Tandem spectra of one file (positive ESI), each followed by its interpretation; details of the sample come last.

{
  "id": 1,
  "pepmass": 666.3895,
  "msms": [[103.0355, 31], [133.0808, 2], [265.1548, 3], [279.1410, 4, "C12H23O7+"], [309.1897, 5, "C14H29O7+"], [323.1642, 8, "C21H23O3+"], [353.2139, 3], [367.1999, 4], [371.2231, 2], [397.2403, 3, "C18H37O9+"], [411.2243, 3], [455.2544, 2], [473.2467, 2], [485.2886, 2], [547.3213, 2], [603.3616, 2], [605.3495, 4], [631.3627, 2], [649.3591, 79, "C28H57O16+"], [650.3699, 27], [651.3549, 5], [666.3905, 100, "C28H60NO16+ (precursor)"]]
}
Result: Tentative composition C28H60NO16+. RT 363 s.

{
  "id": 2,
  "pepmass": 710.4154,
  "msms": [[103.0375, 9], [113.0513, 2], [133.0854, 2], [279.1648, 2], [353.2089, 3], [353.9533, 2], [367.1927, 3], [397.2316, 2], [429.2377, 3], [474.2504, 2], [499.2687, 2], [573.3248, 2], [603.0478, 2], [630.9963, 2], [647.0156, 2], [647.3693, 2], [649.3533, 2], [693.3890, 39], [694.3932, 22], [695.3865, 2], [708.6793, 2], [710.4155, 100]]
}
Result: Tentative formulas, best first: C43H56N3O6+ (score 0.23, explains 78%); C34H64NO12S+ (score 0.10, explains 82%). Precursor loses NH3 to 693.3890. Small ions: 103.0375 C4H7O3+. RT 378 s.

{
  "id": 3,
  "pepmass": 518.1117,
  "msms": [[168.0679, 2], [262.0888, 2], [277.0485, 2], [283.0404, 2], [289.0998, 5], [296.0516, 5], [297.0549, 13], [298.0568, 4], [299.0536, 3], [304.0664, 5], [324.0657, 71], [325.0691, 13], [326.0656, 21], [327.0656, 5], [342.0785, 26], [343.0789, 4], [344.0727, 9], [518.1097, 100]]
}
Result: [M+H]+ of C24H21ClFN3O7; a weak lead is 1-hydroxymidazolam beta-glucuronide, O=C(O)C1OC(OCc2ncc3n2-c2ccc(Cl)cc2C(c2ccccc2F)=NC3)C(O)C(O)C1O or something close to it. RT 380 s.
Ranked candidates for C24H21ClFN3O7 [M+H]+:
1-hydroxymidazolam beta-glucuronide, O=C(O)C1OC(OCc2ncc3n2-c2ccc(Cl)cc2C(c2ccccc2F)=NC3)C(O)C(O)C1O (0.65)
4-hydroxymidazolam beta-glucuronide, Cc1ncc2n1-c1ccc(Cl)cc1C(c1ccccc1F)=NC2OC1OC(C(=O)O)C(O)C(O)C1O (0.05)
not listed (0.30)

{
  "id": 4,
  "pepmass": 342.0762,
  "msms": [[102.0438, 14], [269.0460, 20, "C15H10ClN2O+"], [278.0503, 7, "C13H10ClFN3O+"], [278.9872, 12], [296.6963, 5], [297.0652, 100], [297.7228, 3], [298.9756, 9], [299.0670, 16], [300.0402, 32], [302.1288, 3], [323.0945, 13], [324.0837, 17], [325.8908, 4], [340.1745, 3], [340.3686, 4], [342.0757, 95, "C18H14ClFN3O+ (precursor)"]]
}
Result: C18H14ClFN3O+; most likely C18H13ClFN3O as [M+H]+. No structure assigned. A better scan would help confirm this. RT 386 s.
Ranked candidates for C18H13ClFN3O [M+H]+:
alpha-Hydroxymidazolam, OCc1ncc2n1-c1ccc(Cl)cc1C(c1ccccc1F)=NC2 (0.20)
4-hydroxymidazolam, Cc1ncc2n1-c1ccc(Cl)cc1C(c1ccccc1F)=NC2O (0.17)
not listed (0.63)

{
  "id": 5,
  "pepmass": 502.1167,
  "msms": [[99.0060, 3], [111.0960, 3], [249.1873, 3], [258.0438, 2], [270.0978, 4], [274.0903, 3], [285.0713, 6], [287.0555, 5], [288.0586, 3], [290.1032, 3], [291.1143, 30], [299.0782, 4], [309.0565, 4], [325.0556, 3], [326.0833, 100, "C18H14ClFN3+"], [327.0899, 10], [328.0803, 33], [329.0829, 9], [329.6745, 3], [342.1393, 2], [385.9366, 3], [502.1154, 54, "C24H22ClFN3O6+ (precursor)"]]
}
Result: Tentatively Cc1n2c(c[n+]1C1OC(C(=O)[O-])C(O)C(O)C1O)CN=C(c1ccccc1F)c1cc(Cl)ccc1-2 (C24H21ClFN3O6, [M+H]+). RT 387 s.
Ranked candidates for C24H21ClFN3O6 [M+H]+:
Cc1n2c(c[n+]1C1OC(C(=O)[O-])C(O)C(O)C1O)CN=C(c1ccccc1F)c1cc(Cl)ccc1-2 (0.64)
not listed (0.36)

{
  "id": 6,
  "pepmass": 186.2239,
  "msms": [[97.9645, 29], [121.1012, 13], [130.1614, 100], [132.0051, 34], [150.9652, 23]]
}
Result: Precursor loses C4H8 to 130.1614. RT 404 s.

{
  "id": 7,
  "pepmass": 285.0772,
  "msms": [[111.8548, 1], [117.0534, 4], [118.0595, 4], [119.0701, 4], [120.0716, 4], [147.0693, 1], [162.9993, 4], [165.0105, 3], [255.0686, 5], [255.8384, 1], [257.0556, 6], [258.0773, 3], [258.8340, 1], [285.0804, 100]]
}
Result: Precursor loses CH2O to 255.0686. Small ions: 117.0534 C5H9O3+. RT 412 s.

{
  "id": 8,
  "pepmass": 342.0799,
  "msms": [[94.0448, 4], [110.0689, 4], [141.0572, 4], [261.0682, 6], [271.0253, 4], [272.0583, 4, "C14H11ClN3O+"], [277.0498, 6, "C17H10ClN2+"], [281.9738, 4], [285.0422, 4], [288.0887, 6], [295.0365, 5], [296.0693, 6], [297.0585, 6, "C17H11ClFN2+"], [298.0436, 8, "C17H10ClFNO+"], [304.0573, 4], [305.0654, 4], [306.2044, 4], [324.0672, 73, "C18H12ClFN3+"], [325.0706, 23], [326.0693, 22], [340.1371, 7], [342.0820, 100, "C18H14ClFN3O+ (precursor)"]]
}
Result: C18H14ClFN3O+; most likely C18H13ClFN3O as [M+H]+. No structure assigned. Class: Benzodiazepines. RT 422 s.
Ranked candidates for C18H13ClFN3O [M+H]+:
alpha-Hydroxymidazolam, OCc1ncc2n1-c1ccc(Cl)cc1C(c1ccccc1F)=NC2 (0.30)
4-hydroxymidazolam, Cc1ncc2n1-c1ccc(Cl)cc1C(c1ccccc1F)=NC2O (0.26)
not listed (0.44)

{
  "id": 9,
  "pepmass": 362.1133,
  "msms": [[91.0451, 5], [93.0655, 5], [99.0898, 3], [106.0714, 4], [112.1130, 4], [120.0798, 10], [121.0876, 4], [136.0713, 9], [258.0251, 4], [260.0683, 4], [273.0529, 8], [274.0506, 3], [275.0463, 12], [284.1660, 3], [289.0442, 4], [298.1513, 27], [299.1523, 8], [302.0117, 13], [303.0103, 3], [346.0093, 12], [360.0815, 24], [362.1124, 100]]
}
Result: Small ions: 112.1130 C7H14N+, 99.0898 C5H11N2+. RT 424 s.

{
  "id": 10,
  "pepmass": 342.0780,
  "msms": [[112.0936, 3], [133.0638, 3, "C9H9O+"], [137.0263, 3, "C4H7ClFN2+"], [140.0494, 3], [141.0487, 3], [142.0517, 4], [168.0668, 3], [176.0255, 3], [257.0251, 3, "C14H7ClFN2+"], [260.0674, 5], [278.0462, 3], [283.0390, 8], [284.0468, 3], [287.0895, 5], [288.0903, 4, "C18H11FN3+"], [296.0516, 16], [297.0576, 15, "C17H11ClFN2+"], [324.0691, 51, "C18H12ClFN3+"], [325.0743, 6], [326.0687, 13], [327.1908, 4], [342.0778, 100, "C18H14ClFN3O+ (precursor)"]]
}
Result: Tentatively alpha-Hydroxymidazolam, OCc1ncc2n1-c1ccc(Cl)cc1C(c1ccccc1F)=NC2 (C18H13ClFN3O, [M+H]+). Class: Benzodiazepines. RT 424 s.
Ranked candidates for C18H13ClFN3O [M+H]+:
alpha-Hydroxymidazolam, OCc1ncc2n1-c1ccc(Cl)cc1C(c1ccccc1F)=NC2 (0.63)
4-hydroxymidazolam, Cc1ncc2n1-c1ccc(Cl)cc1C(c1ccccc1F)=NC2O (0.12)
not listed (0.25)

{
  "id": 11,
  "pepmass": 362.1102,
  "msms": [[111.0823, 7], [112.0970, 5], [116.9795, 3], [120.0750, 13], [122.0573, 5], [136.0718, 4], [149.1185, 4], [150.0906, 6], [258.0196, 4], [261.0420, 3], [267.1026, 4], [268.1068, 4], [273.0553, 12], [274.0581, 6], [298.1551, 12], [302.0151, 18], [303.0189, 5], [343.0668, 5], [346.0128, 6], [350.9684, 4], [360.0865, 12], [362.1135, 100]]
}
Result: No annotation. RT 427 s.

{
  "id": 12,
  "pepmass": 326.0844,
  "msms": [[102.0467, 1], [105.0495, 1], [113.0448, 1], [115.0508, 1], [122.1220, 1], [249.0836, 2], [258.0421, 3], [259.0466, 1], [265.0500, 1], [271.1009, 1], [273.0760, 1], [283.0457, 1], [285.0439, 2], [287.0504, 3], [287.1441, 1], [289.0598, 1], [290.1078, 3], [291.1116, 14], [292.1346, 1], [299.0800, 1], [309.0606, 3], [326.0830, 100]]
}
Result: Composition C18H14ClFN3+; not identified further. RT 430 s.

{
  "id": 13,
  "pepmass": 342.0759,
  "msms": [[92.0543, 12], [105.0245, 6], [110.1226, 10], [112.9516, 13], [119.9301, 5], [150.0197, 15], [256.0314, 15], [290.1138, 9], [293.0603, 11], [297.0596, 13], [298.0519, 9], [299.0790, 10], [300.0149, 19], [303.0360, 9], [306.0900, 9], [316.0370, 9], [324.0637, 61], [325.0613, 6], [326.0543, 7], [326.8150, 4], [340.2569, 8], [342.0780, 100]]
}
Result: Tentative composition C18H14ClFN3O+. A better scan would help confirm this. RT 432 s.

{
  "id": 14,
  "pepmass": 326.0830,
  "msms": [[95.0504, 1], [102.0429, 3], [109.0398, 1], [122.0479, 1], [129.0542, 1], [249.0833, 2, "C16H10FN2+"], [258.0453, 2, "C15H10ClFN+"], [270.1060, 1], [273.0721, 1], [276.0869, 1], [283.0453, 1], [284.0448, 1], [285.0538, 2], [287.0546, 1], [289.0439, 3], [290.1001, 3], [291.1169, 14], [292.1237, 1], [309.0563, 1, "C18H11ClFN2+"], [311.0651, 1], [324.3649, 1], [326.0827, 100, "C18H14ClFN3+ (precursor)"]]
}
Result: Tentatively Midazolam, Cc1ncc2n1-c1ccc(Cl)cc1C(c1ccccc1F)=NC2 (C18H13ClFN3, [M+H]+). RT 438 s.
Ranked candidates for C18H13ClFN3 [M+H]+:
Midazolam, Cc1ncc2n1-c1ccc(Cl)cc1C(c1ccccc1F)=NC2 (0.61)
Cc1cc2n(n1)-c1ccc(Cl)cc1C(c1ccccc1F)=NC2 (in silico) (0.04)
not listed (0.35)

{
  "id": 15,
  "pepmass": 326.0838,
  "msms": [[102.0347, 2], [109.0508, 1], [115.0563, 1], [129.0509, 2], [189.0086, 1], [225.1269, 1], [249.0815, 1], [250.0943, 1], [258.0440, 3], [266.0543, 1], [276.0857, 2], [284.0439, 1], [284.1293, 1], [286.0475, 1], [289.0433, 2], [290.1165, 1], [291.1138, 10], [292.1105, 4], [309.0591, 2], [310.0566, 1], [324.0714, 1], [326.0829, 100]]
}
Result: Tentatively Midazolam, Cc1ncc2n1-c1ccc(Cl)cc1C(c1ccccc1F)=NC2 (C18H13ClFN3, [M+H]+). RT 440 s.

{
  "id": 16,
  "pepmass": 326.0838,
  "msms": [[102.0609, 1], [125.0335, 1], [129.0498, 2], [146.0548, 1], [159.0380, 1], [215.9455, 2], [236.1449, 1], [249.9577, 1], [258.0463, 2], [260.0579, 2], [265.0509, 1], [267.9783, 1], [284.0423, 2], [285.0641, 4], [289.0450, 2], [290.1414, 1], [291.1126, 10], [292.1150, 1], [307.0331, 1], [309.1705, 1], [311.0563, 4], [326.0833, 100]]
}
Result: Tentatively Midazolam, Cc1ncc2n1-c1ccc(Cl)cc1C(c1ccccc1F)=NC2 (C18H13ClFN3, [M+H]+). RT 449 s.

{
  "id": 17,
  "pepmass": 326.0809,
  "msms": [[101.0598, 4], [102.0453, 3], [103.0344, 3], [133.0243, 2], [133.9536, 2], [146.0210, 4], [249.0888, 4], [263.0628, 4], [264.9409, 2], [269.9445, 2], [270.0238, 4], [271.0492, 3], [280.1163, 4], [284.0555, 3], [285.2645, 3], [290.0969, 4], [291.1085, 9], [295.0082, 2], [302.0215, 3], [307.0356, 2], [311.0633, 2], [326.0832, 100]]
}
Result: Composition C18H14ClFN3+; not identified further. A better scan would help confirm this. RT 457 s.

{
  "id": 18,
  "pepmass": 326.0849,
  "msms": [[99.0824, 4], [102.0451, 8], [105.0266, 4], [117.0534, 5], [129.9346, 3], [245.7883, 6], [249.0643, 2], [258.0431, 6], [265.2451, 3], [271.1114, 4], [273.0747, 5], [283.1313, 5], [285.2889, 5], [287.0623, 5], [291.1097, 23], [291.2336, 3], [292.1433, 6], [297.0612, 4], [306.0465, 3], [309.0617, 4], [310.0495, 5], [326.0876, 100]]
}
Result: Composition C18H14ClFN3+; not identified further. RT 459 s.

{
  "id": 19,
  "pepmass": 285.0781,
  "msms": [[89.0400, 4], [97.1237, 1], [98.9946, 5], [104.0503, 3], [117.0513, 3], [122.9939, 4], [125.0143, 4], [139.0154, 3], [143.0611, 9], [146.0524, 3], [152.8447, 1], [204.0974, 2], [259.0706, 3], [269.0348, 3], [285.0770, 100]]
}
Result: C16H14ClN2O+; most likely C16H13ClN2O as [M+H]+. No structure assigned. RT 463 s.

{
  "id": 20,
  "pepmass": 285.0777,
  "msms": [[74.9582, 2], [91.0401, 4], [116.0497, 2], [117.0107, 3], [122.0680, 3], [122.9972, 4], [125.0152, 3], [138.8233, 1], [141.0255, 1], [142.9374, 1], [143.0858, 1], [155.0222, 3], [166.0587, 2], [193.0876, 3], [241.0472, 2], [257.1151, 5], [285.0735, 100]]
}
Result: Small ions: 143.0858 C11H11+, 116.0497 C8H6N+. RT 476 s.

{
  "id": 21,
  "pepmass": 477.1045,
  "msms": [[104.0367, 5], [112.0947, 3], [255.0658, 68], [256.0731, 15], [257.0608, 20], [283.0675, 52], [284.0646, 5], [285.0578, 13, "C12H13O8+"], [286.0579, 5], [289.1402, 3], [300.1962, 3], [300.8820, 3], [301.0757, 100], [301.9501, 4], [302.0747, 14], [303.0689, 31, "C19H12ClN2+"], [305.1732, 3], [313.9583, 3], [365.0618, 3], [414.9343, 3], [439.0414, 3], [459.7943, 2]]
}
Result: [M+H]+ of C22H21ClN2O8; probably CN1C(=O)C(OC2OC(C(=O)O)C(O)C(O)C2O)N=C(c2ccccc2)c2cc(Cl)ccc21 or a near isomer. RT 492 s.
Ranked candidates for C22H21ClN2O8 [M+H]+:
CN1C(=O)C(OC2OC(C(=O)O)C(O)C(O)C2O)N=C(c2ccccc2)c2cc(Cl)ccc21 (0.71)
not listed (0.29)

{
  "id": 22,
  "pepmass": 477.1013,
  "msms": [[95.0016, 3], [102.0934, 2], [112.0959, 3], [124.8837, 3], [255.0643, 49], [256.0747, 5], [257.0589, 25], [258.0594, 3], [283.0620, 29], [284.0628, 9], [285.0637, 10, "C12H14ClN2O4+"], [286.0696, 4], [301.0738, 100, "C16H14ClN2O2+"], [302.0752, 14], [303.0690, 29, "C19H12ClN2+"], [303.9263, 3], [304.0720, 9], [312.9521, 2], [347.0105, 2], [413.9626, 2], [445.1746, 3]]
}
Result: [M+H]+ of C22H21ClN2O8; probably CN1C(=O)C(OC2OC(C(=O)O)C(O)C(O)C2O)N=C(c2ccccc2)c2cc(Cl)ccc21 or a near isomer. Class: Organooxygen compounds. RT 494 s.
Ranked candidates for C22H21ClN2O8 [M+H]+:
CN1C(=O)C(OC2OC(C(=O)O)C(O)C(O)C2O)N=C(c2ccccc2)c2cc(Cl)ccc21 (0.70)
not listed (0.30)

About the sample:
Species: Homo sapiens
Mass spectrometer: micrOTOF-Q II
Study design: Hospitalized patients with moderate or severe COVID-19 were enrolled in a randomized trial of chloroquine plus placebo versus chloroquine plus colchicine. Blood samples were profiled by LC-MS metabolomics to describe the clinical profile and systemic inflammation.
Preparation in this study: Venous blood extracted with acetonitrile-methanol (1:1); reverse phase C18 LC, electrospray positive mode on a micrOTOF-Q II.
Method: reverse phase C18, ESI positive, micrOTOF-Q II
Clinical group: COVID-19 (SARS-CoV-2), hospitalized
Material: blood
Extract: acetonitrile-methanol (1:1)
Data set: Randomized clinical trial for the treatment of moderate to severe cases of the disease caused by the new coronavirus-2019 with chloroquine and placebo versus chloroquine and colchicine
Keywords: SARS-CoV-2, Covid-19, chloroquine, colchicine, CoronaMassKB
